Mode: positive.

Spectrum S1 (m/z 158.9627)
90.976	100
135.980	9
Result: Likely inorganic or metal-containing ion. Retention 539 s.

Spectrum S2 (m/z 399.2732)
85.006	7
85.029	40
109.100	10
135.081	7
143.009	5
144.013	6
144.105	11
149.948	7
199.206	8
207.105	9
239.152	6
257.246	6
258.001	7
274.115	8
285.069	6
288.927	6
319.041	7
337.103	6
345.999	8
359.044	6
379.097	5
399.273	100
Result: By mass alone: 135.081 C9H11O+, 85.029 C4H5O2+. Retention 370 s.

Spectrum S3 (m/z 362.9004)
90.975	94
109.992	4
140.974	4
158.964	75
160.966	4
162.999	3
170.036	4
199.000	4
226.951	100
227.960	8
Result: Likely inorganic or metal-containing ion. Retention 623 s.

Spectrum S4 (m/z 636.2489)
120.082	18	C8H10N+
130.070	9
150.089	8
166.086	17	C9H12NO2+
178.086	7	C10H12NO2+
198.092	9	C13H12NO+
244.097	30	C14H14NO3+
245.096	11	C18H13O+
246.117	8
264.130	12
282.133	7	C14H20NO5+
292.114	30	C22H14N+
310.129	100	C15H20NO6+
311.128	15	C19H19O4+
472.115	6
472.185	49	C21H30NO11+ loss of C6H12O5
473.181	21	C25H29O9+ loss of C2H13NO7
476.664	7
490.211	9
618.238	54	C27H40NO15+ loss of H2O
619.245	15
636.242	45
Result: Likely formula C27H41NO16 ([M+H]+, ion C27H42NO16+). Likely class: Organooxygen compounds. This scan alone may not settle the call. Retention 32 s.

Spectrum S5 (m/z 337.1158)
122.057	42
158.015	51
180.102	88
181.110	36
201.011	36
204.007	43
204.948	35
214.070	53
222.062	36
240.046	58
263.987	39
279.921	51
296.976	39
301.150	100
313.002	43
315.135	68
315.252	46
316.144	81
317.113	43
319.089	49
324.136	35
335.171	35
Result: Tentative composition C17H18N2NaO4+. This ion alone may not settle the call. Retention 279 s.

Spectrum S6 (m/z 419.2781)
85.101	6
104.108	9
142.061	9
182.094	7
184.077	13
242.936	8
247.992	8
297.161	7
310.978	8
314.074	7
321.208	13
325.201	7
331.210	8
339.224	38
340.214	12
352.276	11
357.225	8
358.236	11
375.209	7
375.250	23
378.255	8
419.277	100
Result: By mass alone: 104.108 C5H14NO+, 85.101 C6H13+. Retention 380 s.

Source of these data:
Organism: Homo sapiens
MS platform: impact
Sample metadata: method: C18 reverse phase, ESI positive, Maxis Impact HD; extract: ethanol-water (9:1); material: feces; time: day 18; clinical group: healthy
Dataset: Malawi Legume Study
Tags: Stool, metabolomics
